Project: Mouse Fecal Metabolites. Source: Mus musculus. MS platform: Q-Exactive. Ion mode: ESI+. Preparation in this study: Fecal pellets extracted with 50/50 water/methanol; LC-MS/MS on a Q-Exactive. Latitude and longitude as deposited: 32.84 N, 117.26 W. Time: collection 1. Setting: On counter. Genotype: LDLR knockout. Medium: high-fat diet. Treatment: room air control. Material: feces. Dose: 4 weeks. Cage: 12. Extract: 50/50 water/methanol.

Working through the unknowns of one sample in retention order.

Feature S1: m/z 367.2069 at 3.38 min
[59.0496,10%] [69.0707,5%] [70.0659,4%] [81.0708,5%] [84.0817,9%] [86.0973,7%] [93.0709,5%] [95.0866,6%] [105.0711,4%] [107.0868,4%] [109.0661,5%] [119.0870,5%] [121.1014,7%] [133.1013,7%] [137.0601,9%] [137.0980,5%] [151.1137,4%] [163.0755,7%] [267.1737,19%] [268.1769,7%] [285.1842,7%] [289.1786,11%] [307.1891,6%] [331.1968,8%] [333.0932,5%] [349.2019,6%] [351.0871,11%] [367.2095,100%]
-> By mass alone: 133.1013 C10H13+, 121.1014 C9H13+, 109.0661 C7H9O+, 107.0868 C8H11+, 105.0711 C8H9+, 95.0866 C7H11+, 93.0709 C7H9+, 86.0973 C5H12N+, 84.0817 C5H10N+, 81.0708 C6H9+, 70.0659 C4H8N+, 69.0707 C5H9+, 59.0496 C3H7O+. Often a marker: 86.0973 (leucine or isoleucine immonium), 84.0817 (lysine or pipecolate immonium), 70.0659 (proline immonium); isomers are possible.

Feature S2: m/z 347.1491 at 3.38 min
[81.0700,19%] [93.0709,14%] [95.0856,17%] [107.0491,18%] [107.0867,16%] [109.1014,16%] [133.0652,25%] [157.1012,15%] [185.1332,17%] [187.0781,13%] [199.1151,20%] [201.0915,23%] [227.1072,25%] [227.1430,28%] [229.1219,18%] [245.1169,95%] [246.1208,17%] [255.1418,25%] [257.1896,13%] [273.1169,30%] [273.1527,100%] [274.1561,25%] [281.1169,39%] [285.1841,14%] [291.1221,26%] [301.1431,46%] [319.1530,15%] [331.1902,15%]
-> Tentative formulas, best first: C20H19N4O2+ (score 0.17, explains 83%). Neutral losses: CO to 319.1530, CH2O2 to 301.1431, C6H10O4 to 201.0915. By mass alone: 157.1012 C12H13+, 109.1014 C8H13+, 107.0867 C8H11+, 95.0856 C7H11+, 93.0709 C7H9+, 81.0700 C6H9+.

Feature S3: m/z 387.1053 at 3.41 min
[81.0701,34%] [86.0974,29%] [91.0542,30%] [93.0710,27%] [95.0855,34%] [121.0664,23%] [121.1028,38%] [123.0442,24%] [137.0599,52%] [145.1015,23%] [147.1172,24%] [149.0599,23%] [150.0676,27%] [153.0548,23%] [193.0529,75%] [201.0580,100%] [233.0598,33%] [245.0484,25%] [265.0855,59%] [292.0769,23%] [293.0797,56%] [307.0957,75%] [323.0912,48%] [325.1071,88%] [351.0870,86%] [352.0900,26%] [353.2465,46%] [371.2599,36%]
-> Neutral losses: CH2O2 + H2O to 323.0912. By mass alone: 147.1172 C11H15+, 145.1015 C11H13+, 95.0855 C7H11+, 93.0710 C7H9+, 91.0542 C7H7+, 86.0974 C5H12N+, 81.0701 C6H9+. Often a marker: 91.0542 (benzyl or tropylium), 86.0974 (leucine or isoleucine immonium); isomers are possible.
